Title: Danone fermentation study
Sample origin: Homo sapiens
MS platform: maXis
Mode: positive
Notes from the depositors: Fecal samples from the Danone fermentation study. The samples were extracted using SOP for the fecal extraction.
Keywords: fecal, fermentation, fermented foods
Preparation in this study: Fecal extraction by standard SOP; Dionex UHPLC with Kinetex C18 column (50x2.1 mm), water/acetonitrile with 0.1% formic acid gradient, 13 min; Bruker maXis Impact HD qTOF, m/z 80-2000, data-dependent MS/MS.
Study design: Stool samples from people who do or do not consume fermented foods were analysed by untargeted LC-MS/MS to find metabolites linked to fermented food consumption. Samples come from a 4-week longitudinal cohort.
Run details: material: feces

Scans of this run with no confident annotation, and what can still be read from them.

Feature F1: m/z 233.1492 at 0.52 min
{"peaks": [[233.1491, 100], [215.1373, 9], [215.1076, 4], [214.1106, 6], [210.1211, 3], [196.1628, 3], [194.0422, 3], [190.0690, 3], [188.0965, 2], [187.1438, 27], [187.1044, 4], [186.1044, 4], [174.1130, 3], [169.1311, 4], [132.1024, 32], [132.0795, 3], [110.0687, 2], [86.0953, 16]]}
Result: C10H21N2O4+; most likely C10H20N2O4 as [M+H]+. No structure assigned.

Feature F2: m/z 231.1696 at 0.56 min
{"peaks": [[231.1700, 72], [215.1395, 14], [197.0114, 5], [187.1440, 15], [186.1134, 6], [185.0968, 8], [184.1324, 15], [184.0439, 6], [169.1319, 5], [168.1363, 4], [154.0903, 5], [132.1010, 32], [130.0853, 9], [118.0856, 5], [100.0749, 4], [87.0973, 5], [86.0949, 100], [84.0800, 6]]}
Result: C11H23N2O3+; most likely C11H22N2O3 as [M+H]+. No structure assigned.

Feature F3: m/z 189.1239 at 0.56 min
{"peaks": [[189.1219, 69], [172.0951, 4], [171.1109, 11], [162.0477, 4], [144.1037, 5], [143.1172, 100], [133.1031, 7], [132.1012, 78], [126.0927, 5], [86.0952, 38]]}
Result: C8H17N2O3+; most likely C8H16N2O3 as [M+H]+. No structure assigned. Likely class: Carboxylic acids and derivatives. (p = 0.89).
Possible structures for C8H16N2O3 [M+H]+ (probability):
- Gly-Ile, CCC(C)C(NC(=O)CN)C(=O)O, p=14%
- Gly-Leu, CC(C)CC(NC(=O)CN)C(=O)O, p=12%
- other, p=74%
Peaks:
- m/z 86.0952 C5H12N+
- m/z 132.1012 C6H14NO2+ (C2H3NO lost)
- m/z 143.1172 C7H15N2O+ (CH2O2 lost)
- m/z 172.0951 C8H14NO3+ (NH3 lost)
- m/z 189.1219 C8H17N2O3+ precursor

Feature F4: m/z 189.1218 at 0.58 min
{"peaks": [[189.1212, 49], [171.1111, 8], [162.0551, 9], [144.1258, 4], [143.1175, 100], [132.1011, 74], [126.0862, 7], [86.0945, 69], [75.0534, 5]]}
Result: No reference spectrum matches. No formula scored well. By mass alone: 143.1175 C7H15N2O+, 132.1011 C6H14NO2+.

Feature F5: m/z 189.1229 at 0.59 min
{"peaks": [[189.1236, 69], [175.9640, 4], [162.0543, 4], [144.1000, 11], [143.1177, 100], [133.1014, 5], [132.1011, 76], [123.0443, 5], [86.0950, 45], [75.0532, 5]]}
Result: C8H17N2O3+; most likely C8H16N2O3 as [M+H]+. No structure assigned. Likely class: Carboxylic acids and derivatives. This scan alone may not settle the call. (p = 0.93).
Possible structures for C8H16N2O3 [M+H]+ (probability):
- Gly-Leu, CC(C)CC(NC(=O)CN)C(=O)O, p=30%
- Gly-Ile, CCC(C)C(NC(=O)CN)C(=O)O, p=10%
- other, p=60%
Peaks:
- m/z 86.0950 C5H12N+
- m/z 132.1011 C6H14NO2+ (C2H3NO lost)
- m/z 143.1177 C7H15N2O+ (CH2O2 lost)
- m/z 189.1236 C8H17N2O3+ precursor

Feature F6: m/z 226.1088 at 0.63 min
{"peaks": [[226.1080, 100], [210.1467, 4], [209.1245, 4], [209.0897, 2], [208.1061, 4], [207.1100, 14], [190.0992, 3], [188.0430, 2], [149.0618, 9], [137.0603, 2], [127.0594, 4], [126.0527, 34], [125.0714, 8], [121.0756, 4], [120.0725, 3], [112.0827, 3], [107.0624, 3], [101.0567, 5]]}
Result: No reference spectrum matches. No formula scored well. By mass alone: 121.0756 C7H9N2+.

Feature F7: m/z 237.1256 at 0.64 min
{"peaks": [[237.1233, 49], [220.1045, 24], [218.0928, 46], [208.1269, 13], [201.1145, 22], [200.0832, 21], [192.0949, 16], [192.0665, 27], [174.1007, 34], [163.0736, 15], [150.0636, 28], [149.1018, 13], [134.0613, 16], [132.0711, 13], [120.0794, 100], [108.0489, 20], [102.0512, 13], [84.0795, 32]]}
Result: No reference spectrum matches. No formula scored well. Precursor loses C2H7N to 192.0665.

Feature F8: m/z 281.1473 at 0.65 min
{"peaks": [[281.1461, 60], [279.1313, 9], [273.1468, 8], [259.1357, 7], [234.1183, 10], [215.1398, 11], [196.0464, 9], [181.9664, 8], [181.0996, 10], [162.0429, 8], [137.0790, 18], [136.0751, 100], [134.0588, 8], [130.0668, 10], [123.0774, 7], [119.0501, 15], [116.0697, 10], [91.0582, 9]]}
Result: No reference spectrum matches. No formula scored well. By mass alone: 136.0751 C8H10NO+, 116.0697 C5H10NO2+. Possible markers: 136.0751 (tyrosine immonium).

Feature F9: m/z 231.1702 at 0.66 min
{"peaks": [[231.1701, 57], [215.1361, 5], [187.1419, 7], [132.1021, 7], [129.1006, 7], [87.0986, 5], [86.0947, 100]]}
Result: C11H23N2O3+; most likely C11H22N2O3 as [M+H]+. No structure assigned. Much of the strong signal is not assigned to this ion.

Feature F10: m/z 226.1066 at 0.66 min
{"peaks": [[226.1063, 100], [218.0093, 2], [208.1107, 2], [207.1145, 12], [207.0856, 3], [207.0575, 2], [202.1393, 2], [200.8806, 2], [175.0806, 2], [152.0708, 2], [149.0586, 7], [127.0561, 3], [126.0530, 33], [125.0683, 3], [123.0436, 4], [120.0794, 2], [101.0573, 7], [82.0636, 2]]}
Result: Tentative composition C11H16NO4+. This scan alone may not settle the call.

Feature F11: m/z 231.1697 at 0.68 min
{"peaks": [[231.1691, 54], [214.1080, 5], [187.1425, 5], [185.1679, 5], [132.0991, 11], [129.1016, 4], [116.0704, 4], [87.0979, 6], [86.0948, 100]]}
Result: C11H23N2O3+; most likely C11H22N2O3 as [M+H]+. No structure assigned. Much of the strong signal is not assigned to this ion.

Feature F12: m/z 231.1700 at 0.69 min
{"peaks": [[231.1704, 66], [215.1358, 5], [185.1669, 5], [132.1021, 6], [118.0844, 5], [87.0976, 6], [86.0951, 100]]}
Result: C11H23N2O3+; most likely C11H22N2O3 as [M+H]+. No structure assigned. Likely class: Carboxylic acids and derivatives. This scan alone may not settle the call. (p = 0.84).
Peaks:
- m/z 86.0951 C5H12N+
- m/z 132.1021 C6H14NO2+ (C5H9NO lost)
- m/z 231.1704 C11H23N2O3+ precursor

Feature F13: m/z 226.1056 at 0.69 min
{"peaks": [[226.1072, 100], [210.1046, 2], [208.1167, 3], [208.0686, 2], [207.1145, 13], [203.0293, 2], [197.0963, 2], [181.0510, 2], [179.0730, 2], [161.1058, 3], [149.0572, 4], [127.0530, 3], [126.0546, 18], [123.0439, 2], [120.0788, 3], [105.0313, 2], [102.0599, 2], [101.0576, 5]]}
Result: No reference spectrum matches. No formula scored well. By mass alone: 161.1058 C10H13N2+, 126.0546 C6H8NO2+, 123.0439 C7H7O2+.

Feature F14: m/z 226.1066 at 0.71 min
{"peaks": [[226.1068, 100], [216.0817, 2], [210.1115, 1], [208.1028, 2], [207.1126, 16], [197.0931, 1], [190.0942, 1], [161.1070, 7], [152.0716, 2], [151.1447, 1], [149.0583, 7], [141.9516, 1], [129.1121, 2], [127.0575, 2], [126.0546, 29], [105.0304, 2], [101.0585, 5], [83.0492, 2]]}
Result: Tentative composition C11H16NO4+. This scan alone may not settle the call. (p = 0.77).
Peaks:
- m/z 83.0492 C5H7O+
- m/z 101.0585 C5H9O2+
- m/z 126.0546 C6H8NO2+
- m/z 149.0583 C9H9O2+ (C2H7NO2 lost)
- m/z 226.1068 C11H16NO4+ precursor

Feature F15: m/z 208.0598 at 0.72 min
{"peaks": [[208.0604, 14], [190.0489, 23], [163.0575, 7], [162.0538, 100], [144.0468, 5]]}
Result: C10H10NO4+; most likely C10H9NO4 as [M+H]+. No structure assigned. This scan alone may not settle the call. (p = 0.92).
Peaks:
- m/z 162.0538 C9H8NO2+ (CH2O2 lost)
- m/z 190.0489 C10H8NO3+ (H2O lost)
- m/z 208.0604 C10H10NO4+ precursor
